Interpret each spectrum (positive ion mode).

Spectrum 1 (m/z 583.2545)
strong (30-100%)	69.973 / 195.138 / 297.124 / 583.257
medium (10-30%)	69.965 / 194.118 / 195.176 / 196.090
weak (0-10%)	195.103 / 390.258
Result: Likely formula C33H34N4O6 ([M+H]+, ion C33H35N4O6+). (p = 0.70).
Fragment ions: m/z 583.257 precursor; m/z 297.124 C17H17N2O3+; m/z 195.138 C12H19O2+; m/z 195.103 C14H13N+•; m/z 194.118 C11H16NO2+

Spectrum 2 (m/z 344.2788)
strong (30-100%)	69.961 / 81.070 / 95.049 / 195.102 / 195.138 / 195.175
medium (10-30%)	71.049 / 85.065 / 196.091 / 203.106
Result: Ion formula probably C19H38NO4+. Much of the strong signal is not assigned to this ion.

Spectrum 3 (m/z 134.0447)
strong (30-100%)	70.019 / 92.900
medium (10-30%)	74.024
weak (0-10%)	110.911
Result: Likely formula C4H7NO4 ([M+H]+, ion C4H8NO4+). Much of the strong signal is not assigned to this ion.

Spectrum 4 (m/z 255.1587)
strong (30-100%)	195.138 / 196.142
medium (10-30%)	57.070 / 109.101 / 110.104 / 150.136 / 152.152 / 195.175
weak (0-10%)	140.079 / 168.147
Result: Ion formula probably C14H23O4+. Much of the strong signal is not assigned to this ion.

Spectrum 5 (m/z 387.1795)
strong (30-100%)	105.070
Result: Tentatively Cc1ccc(C2OC3COC(c4ccc(C)cc4)OC3C(C(O)CO)O2)cc1 (C22H26O6, [M+H]+). (p = 0.59).
Ranked candidates for C22H26O6 [M+H]+: 59% Cc1ccc(C2OC3COC(c4ccc(C)cc4)OC3C(C(O)CO)O2)cc1; 41% something else
Fragment ions: m/z 105.070 C8H9+

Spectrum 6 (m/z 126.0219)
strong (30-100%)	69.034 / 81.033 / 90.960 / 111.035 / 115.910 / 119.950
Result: Ion formula probably C2H8NO3S+. Much of the strong signal is not assigned to this ion.

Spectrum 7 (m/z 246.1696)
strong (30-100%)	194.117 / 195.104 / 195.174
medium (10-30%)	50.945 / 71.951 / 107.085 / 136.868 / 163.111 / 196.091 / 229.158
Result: Ion formula probably C12H24NO4+. Much of the strong signal is not assigned to this ion.

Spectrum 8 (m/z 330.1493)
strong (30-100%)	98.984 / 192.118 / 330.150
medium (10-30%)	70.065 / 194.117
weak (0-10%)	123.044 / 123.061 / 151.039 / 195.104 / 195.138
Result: Composition C19H21FNO3+; not identified further. Likely class: Piperidines. (p = 0.90).
Fragment ions: m/z 330.150 precursor; m/z 194.117 C11H16NO2+; m/z 192.118 C12H15FN+; m/z 151.039 C8H7O3+; m/z 123.061 C8H8F+; m/z 123.044 C7H7O2+; m/z 70.065 C4H8N+

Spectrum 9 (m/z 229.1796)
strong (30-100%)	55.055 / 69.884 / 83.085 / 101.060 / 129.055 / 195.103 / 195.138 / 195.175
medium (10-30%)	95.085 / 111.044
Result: Likely formula C13H24O3 ([M+H]+, ion C13H25O3+). (p = 0.73).
Ranked candidates for C13H24O3 [M+H]+: 35% menthyl lactate, CC1CCC(C(C)C)C(OC(=O)C(C)O)C1; 17% 8-hydroxyoctyl 2-methylbut-2-enoate, CC=C(C)C(=O)OCCCCCCCCO; 4% 1-hydroxyoctyl 3-methylbut-2-enoate, CCCCCCCC(O)OC(=O)C=C(C)C; 44% something else
Fragment ions: m/z 195.138 C12H19O2+ loss of CH6O; m/z 129.055 C6H9O3+; m/z 111.044 C6H7O2+; m/z 101.060 C5H9O2+; m/z 95.085 C7H11+; m/z 83.085 C6H11+; m/z 55.055 C4H7+

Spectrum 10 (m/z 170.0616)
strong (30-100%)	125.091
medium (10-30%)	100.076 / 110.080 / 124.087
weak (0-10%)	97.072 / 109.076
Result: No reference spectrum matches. Formula: undetermined. Small ions: 124.087 C6H10N3+, 109.076 C6H9N2+.

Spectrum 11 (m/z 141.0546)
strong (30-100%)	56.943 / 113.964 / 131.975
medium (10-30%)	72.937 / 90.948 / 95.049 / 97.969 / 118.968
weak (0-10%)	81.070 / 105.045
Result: Ion formula probably C7H9O3+. The call may need more than this one scan. Much of the strong signal is not assigned to this ion.

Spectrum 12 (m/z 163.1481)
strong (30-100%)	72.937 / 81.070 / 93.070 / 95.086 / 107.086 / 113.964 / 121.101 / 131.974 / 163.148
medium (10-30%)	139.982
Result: Composition C12H19+; not identified further. (p = 0.99).
Fragment ions: m/z 163.148 precursor; m/z 121.101 C9H13+ loss of C3H6; m/z 107.086 C8H11+ loss of C4H8; m/z 95.086 C7H11+ loss of C5H8; m/z 93.070 C7H9+ loss of C5H10; m/z 81.070 C6H9+ loss of C6H10

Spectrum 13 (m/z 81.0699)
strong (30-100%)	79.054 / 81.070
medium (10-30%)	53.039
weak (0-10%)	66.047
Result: Composition C6H9+; not identified further.

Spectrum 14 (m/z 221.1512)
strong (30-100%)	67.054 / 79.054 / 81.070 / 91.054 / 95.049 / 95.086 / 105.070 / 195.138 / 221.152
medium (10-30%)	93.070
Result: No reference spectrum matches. Tentative formulas, best first: C12H22NaO2+ (score 0.13, explains 82%). Small ions: 95.086 C7H11+, 81.070 C6H9+, 67.054 C5H7+.

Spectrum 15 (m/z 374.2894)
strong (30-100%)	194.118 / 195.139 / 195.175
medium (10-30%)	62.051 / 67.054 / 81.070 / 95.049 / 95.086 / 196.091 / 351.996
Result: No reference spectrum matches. Tentative formulas, best first: C20H40NO5+ (score 0.80, explains 69%). Assuming C20H40NO5+: fragments: 195.175 C13H23O+, 195.139 C12H19O2+, 194.118 C11H16NO2+, 95.086 C7H11+, 95.049 C6H7O+, 81.070 C6H9+, 67.054 C5H7+.

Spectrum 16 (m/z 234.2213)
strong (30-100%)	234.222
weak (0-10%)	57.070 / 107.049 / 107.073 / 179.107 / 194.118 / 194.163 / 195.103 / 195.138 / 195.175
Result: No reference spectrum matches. Formula: undetermined. Small ions: 57.070 C4H9+.

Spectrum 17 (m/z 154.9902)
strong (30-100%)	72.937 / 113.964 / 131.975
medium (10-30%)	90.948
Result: Reads as inorganic or metal-containing ion. (p = 0.80).

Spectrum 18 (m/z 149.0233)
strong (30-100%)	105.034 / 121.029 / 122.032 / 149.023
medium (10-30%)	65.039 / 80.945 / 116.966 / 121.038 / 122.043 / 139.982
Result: Ion formula probably C8H5O3+. The call may need more than this one scan.

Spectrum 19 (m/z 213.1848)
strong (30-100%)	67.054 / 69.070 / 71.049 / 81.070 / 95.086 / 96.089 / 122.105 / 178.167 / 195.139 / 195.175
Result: Likely formula C13H24O2 ([M+H]+, ion C13H25O2+). (p = 0.83).
Fragment ions: m/z 195.175 C13H23O+ loss of H2O; m/z 95.086 C7H11+; m/z 81.070 C6H9+; m/z 71.049 C4H7O+; m/z 69.070 C5H9+; m/z 67.054 C5H7+

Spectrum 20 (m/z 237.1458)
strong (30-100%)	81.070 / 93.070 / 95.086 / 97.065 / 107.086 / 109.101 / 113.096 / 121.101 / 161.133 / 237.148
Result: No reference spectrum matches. Formula: undetermined. Small ions: 113.096 C7H13O+, 109.101 C8H13+, 97.065 C6H9O+, 95.086 C7H11+, 81.070 C6H9+.

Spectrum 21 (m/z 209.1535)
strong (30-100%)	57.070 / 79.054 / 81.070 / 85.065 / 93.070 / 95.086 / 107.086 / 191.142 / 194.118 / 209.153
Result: Composition C13H21O2+; not identified further. (p = 0.99).
Fragment ions: m/z 209.153 precursor; m/z 191.142 C13H19O+ loss of H2O; m/z 107.086 C8H11+; m/z 95.086 C7H11+; m/z 93.070 C7H9+; m/z 85.065 C5H9O+; m/z 81.070 C6H9+; m/z 79.054 C6H7+; m/z 57.070 C4H9+

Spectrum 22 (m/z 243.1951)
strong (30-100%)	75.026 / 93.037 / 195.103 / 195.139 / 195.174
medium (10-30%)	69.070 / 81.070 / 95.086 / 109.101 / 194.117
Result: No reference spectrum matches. Formula: undetermined. Small ions: 109.101 C8H13+, 95.086 C7H11+, 81.070 C6H9+, 69.070 C5H9+.

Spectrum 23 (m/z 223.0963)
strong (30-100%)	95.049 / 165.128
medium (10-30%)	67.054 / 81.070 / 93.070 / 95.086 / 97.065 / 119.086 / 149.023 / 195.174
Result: Likely Diethyl phthalate, CCOC(=O)c1ccccc1C(=O)OCC or a close isomer (C12H14O4, [M+H]+). (p = 0.73).
Ranked candidates for C12H14O4 [M+H]+: 46% Diethyl phthalate, CCOC(=O)c1ccccc1C(=O)OCC; 5% 2,2-diethoxy-1-benzofuran-3-one, CCOC1(OCC)Oc2ccccc2C1=O; 49% something else
Fragment ions: m/z 149.023 C8H5O3+ loss of C4H10O; m/z 119.086 C9H11+; m/z 97.065 C6H9O+; m/z 95.086 C7H11+; m/z 95.049 C6H7O+; m/z 93.070 C7H9+; m/z 81.070 C6H9+; m/z 67.054 C5H7+

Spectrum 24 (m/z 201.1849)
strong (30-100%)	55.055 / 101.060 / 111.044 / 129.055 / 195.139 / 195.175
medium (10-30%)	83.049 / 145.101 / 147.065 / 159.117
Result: Likely formula C12H24O2 ([M+H]+, ion C12H25O2+). Much of the strong signal is not assigned to this ion.

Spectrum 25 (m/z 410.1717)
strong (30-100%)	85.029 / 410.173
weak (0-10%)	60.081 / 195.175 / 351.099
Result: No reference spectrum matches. Tentative formulas, best first: C20H29NO6P+ (score 0.15, explains 90%). Small ions: 85.029 C4H5O2+, 60.081 C3H10N+. Often a marker: 85.029 (the acylcarnitine marker); isomers are possible.

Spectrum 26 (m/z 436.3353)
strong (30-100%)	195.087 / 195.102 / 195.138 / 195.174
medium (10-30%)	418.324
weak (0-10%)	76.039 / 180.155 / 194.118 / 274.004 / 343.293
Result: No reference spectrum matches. Formula: undetermined. Precursor loses H2O to 418.324. Small ions: 76.039 C2H6NO2+.

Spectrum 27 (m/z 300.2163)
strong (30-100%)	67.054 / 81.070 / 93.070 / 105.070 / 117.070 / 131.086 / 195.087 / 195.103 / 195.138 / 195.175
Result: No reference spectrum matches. Tentative formulas, best first: C16H30NO4+ (score 0.77, explains 83%). Assuming C16H30NO4+: peaks explained: 195.175 C13H23O+, 195.138 C12H19O2+, 131.086 C10H11+, 117.070 C9H9+, 105.070 C8H9+, 93.070 C7H9+, 81.070 C6H9+, 67.054 C5H7+.

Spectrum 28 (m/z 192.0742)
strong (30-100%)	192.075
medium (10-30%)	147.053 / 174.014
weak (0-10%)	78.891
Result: Likely formula C7H11N3O2 ([M+Na]+, ion C7H11N3NaO2+).

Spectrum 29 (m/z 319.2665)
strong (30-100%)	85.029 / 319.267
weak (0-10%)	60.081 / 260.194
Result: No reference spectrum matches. Formula: undetermined. Small ions: 85.029 C4H5O2+, 60.081 C3H10N+. Often a marker: 85.029 (the acylcarnitine marker); isomers are possible.

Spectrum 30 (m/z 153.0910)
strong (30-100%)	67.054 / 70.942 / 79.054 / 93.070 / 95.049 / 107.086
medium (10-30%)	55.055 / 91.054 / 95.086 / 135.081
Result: Likely formula C9H12O2 ([M+H]+, ion C9H13O2+). (p = 0.75).
Ranked candidates for C9H12O2 [M+H]+: 38% 2-Propenyl 2,4-hexadienoate, C=CCOC(=O)C=CC=CC; 3% prop-2-enyl 2-methylpenta-2,4-dienoate, C=CC=C(C)C(=O)OCC=C; 59% something else
Fragment ions: m/z 135.081 C9H11O+ loss of H2O; m/z 107.086 C8H11+ loss of CH2O2; m/z 95.086 C7H11+ loss of C2H2O2; m/z 95.049 C6H7O+ loss of C3H6O; m/z 93.070 C7H9+ loss of C2H4O2; m/z 91.054 C7H7+ loss of C2H6O2; m/z 79.054 C6H7+ loss of C3H6O2; m/z 67.054 C5H7+ loss of C4H6O2; m/z 55.055 C4H7+ loss of C5H6O2

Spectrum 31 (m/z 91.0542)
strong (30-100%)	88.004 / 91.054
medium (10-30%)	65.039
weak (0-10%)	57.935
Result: Ion formula probably C7H7+.

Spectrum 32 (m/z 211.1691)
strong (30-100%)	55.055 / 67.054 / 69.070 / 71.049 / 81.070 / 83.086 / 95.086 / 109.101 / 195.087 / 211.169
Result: Likely the lipid FA 13:1;O (C13H24O3, [M+H-H2O]+). (p = 0.70).
Fragment ions: m/z 211.169 precursor; m/z 109.101 C8H13+; m/z 95.086 C7H11+; m/z 83.086 C6H11+; m/z 81.070 C6H9+; m/z 71.049 C4H7O+; m/z 69.070 C5H9+; m/z 67.054 C5H7+; m/z 55.055 C4H7+

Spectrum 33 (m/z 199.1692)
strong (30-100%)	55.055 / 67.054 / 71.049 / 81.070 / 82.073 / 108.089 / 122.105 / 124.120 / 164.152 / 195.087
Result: Likely formula C12H22O2 ([M+H]+, ion C12H23O2+). Much of the strong signal is not assigned to this ion.

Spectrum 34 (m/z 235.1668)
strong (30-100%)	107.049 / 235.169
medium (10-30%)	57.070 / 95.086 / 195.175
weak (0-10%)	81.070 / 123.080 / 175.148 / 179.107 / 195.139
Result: Likely formula C15H22O2 ([M+H]+, ion C15H23O2+). (p = 0.70).
Fragment ions: m/z 235.169 precursor; m/z 195.139 C12H19O2+ loss of C3H4; m/z 179.107 C11H15O2+ loss of C4H8; m/z 175.148 C13H19+ loss of C2H4O2; m/z 123.080 C8H11O+; m/z 107.049 C7H7O+; m/z 95.086 C7H11+; m/z 81.070 C6H9+; m/z 57.070 C4H9+
